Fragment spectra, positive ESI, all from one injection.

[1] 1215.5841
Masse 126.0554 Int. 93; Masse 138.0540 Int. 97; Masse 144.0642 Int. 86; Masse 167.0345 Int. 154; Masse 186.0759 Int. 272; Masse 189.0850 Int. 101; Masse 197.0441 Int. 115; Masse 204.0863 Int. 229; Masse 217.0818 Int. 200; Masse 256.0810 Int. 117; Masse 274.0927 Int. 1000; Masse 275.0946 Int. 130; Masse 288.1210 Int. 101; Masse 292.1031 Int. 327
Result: Small ions: 126.0554 C6H8NO2+. Formula: undetermined. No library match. RT = 238 s

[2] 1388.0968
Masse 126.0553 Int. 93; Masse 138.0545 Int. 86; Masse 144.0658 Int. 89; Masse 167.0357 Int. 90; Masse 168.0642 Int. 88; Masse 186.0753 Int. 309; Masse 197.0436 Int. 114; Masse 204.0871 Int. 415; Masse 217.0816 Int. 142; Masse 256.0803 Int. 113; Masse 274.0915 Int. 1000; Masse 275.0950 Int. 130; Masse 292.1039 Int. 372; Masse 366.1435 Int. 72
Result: Small ions: 144.0658 C6H10NO3+, 138.0545 C7H8NO2+, 126.0553 C6H8NO2+. Formula: undetermined. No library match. RT = 236 s

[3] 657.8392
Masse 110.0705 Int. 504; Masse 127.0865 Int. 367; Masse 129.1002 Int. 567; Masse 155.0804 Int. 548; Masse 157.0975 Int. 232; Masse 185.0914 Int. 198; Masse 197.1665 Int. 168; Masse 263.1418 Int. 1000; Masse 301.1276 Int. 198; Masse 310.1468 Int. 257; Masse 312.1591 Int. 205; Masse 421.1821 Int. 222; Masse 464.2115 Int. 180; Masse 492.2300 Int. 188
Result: Small ions: 127.0865 C6H11N2O+, 110.0705 C5H8N3+. Often a marker: 110.0705 (histidine immonium); isomers are possible. Formula: undetermined. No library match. RT = 133 s

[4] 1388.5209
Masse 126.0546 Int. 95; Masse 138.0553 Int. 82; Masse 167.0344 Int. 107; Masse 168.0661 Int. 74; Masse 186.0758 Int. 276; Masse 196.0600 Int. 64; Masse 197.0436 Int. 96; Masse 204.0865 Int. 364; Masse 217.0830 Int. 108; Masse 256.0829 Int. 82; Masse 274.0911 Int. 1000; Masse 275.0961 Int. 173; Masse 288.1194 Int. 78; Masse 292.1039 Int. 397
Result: Small ions: 138.0553 C7H8NO2+, 126.0546 C6H8NO2+. Formula: undetermined. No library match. RT = 237 s

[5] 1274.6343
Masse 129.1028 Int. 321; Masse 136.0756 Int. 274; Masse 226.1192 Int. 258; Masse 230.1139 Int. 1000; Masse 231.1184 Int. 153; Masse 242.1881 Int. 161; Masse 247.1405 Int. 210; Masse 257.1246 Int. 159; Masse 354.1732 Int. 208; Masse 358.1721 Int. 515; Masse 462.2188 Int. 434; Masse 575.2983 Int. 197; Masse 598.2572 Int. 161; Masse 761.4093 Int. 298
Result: Small ions: 136.0756 C8H10NO+. Often a marker: 136.0756 (tyrosine immonium); isomers are possible. Formula: undetermined. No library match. RT = 261 s

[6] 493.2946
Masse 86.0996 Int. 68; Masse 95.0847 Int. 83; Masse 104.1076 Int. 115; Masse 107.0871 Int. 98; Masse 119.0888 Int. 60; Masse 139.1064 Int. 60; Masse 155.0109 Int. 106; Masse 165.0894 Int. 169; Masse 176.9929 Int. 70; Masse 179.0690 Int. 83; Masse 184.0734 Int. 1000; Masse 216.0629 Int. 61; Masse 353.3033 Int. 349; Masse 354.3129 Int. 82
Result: Small ions: 95.0847 C7H11+. Formula: undetermined. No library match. RT = 488 s

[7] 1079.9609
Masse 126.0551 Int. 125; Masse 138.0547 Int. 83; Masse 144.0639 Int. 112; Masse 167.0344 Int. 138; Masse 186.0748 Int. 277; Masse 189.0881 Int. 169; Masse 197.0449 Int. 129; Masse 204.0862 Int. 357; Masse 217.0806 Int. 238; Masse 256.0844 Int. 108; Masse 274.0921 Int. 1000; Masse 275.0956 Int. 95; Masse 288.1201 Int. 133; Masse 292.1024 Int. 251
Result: Small ions: 138.0547 C7H8NO2+, 126.0551 C6H8NO2+. Formula: undetermined. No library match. RT = 236 s

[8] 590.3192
Masse 104.0888 Int. 76; Masse 104.1088 Int. 261; Masse 146.9823 Int. 262 [C2H5NaO4P+]; Masse 184.0737 Int. 142; Masse 240.0956 Int. 100; Masse 337.2070 Int. 52; Masse 367.2167 Int. 48; Masse 385.2758 Int. 134 [C28H35N+•]; Masse 487.2193 Int. 59 [C25H37NaO6P+ (loss of C5H13NO)]; Masse 488.2235 Int. 59; Masse 531.2477 Int. 1000 [C27H41NaO7P+ (loss of C3H9N)]; Masse 532.2464 Int. 313; Masse 533.2551 Int. 96; Masse 590.3112 Int. 97
Result: Tentatively the lipid LPC 22:6 (C30H50NO7P, [M+Na]+). Estimated probability 0.61. RT = 421 s

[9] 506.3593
Masse 86.0949 Int. 63; Masse 104.1081 Int. 571; Masse 105.1100 Int. 102; Masse 124.9994 Int. 231 [C2H6O4P+]; Masse 181.0257 Int. 110 [C5H10O5P+]; Masse 184.0724 Int. 1000 [C5H15NO4P+]; Masse 240.1026 Int. 93; Masse 506.3604 Int. 216 [C26H53NO6P+ (precursor)]
Result: Tentatively the lipid LPC O-18:2 (C26H52NO6P, [M+H]+). A better scan would help confirm this. Estimated probability 0.57. RT = 490 s

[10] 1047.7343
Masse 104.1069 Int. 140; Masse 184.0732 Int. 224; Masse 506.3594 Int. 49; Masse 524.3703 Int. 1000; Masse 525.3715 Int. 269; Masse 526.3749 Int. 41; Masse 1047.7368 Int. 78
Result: Ion formula C52H109N2O14P2+; adduct and structure open. Much of the strong signal is not assigned to this ion. RT = 526 s

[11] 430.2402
Masse 99.0442 Int. 113 [C5H7O2+]; Masse 114.9223 Int. 64; Masse 115.0406 Int. 163 [C8H5N+•]; Masse 123.1154 Int. 121; Masse 159.0650 Int. 169 [C7H11O4+ (piece *CCOC(=O)CCC(=O)OC)]; Masse 216.1234 Int. 1000 [C10H18NO4+]; Masse 217.1242 Int. 84; Masse 243.0981 Int. 56; Masse 274.1122 Int. 52; Masse 394.8882 Int. 56; Masse 430.2380 Int. 101 [C21H36NO8+ (precursor)]
Result: [M+H]+ of C21H35NO8, probably COC(=O)CCC(=O)OCCN1C(C)(C)CC(OC(=O)CCC(=O)OC)CC1(C)C. Likely class: Carboxylic acids and derivatives. Estimated probability 0.76. RT = 133 s.
Chance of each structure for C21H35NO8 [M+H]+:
- 76% COC(=O)CCC(=O)OCCN1C(C)(C)CC(OC(=O)CCC(=O)OC)CC1(C)C
- 24% not listed

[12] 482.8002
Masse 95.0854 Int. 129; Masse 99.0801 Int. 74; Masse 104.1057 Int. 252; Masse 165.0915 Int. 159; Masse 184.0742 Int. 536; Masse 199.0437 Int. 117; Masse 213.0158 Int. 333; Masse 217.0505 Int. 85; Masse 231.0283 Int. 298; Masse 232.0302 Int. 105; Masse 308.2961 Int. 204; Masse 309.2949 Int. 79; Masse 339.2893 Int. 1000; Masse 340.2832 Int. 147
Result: Small ions: 99.0801 C6H11O+, 95.0854 C7H11+. Formula: undetermined. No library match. RT = 443 s

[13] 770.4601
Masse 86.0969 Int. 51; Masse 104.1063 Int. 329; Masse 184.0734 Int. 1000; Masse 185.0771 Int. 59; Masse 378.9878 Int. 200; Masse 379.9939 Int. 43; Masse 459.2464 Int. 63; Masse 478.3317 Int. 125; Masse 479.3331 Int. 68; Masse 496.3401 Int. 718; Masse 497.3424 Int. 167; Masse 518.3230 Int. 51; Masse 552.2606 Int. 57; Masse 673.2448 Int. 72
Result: Small ions: 104.1063 C5H14NO+, 86.0969 C5H12N+. Often a marker: 104.1063 (choline); isomers are possible. Formula: undetermined. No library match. RT = 441 s

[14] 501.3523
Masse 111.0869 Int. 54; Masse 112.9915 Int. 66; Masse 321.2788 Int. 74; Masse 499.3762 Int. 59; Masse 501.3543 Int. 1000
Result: Ion formula C29H50NaO5+; adduct and structure open. This ion alone may not settle the call. RT = 576 s

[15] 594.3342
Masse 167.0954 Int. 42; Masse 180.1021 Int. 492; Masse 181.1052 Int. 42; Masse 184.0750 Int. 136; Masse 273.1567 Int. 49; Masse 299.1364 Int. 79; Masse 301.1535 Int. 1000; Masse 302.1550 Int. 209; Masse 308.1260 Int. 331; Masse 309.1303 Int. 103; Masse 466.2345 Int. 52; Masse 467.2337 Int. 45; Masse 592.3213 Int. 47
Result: Likely formula C33H44N4O6 ([M+H]+, ion C33H45N4O6+). Likely class: Tetrapyrroles and derivatives. The selected precursor is its M+1 isotope peak. Estimated probability 0.88. RT = 493 s

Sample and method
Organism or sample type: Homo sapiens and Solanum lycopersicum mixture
Mass spectrometer: maXis
Extract: 70/30 methanol/water, SPE Oasis HLB
Material: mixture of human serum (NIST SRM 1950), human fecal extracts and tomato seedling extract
Serum percent: 75
Data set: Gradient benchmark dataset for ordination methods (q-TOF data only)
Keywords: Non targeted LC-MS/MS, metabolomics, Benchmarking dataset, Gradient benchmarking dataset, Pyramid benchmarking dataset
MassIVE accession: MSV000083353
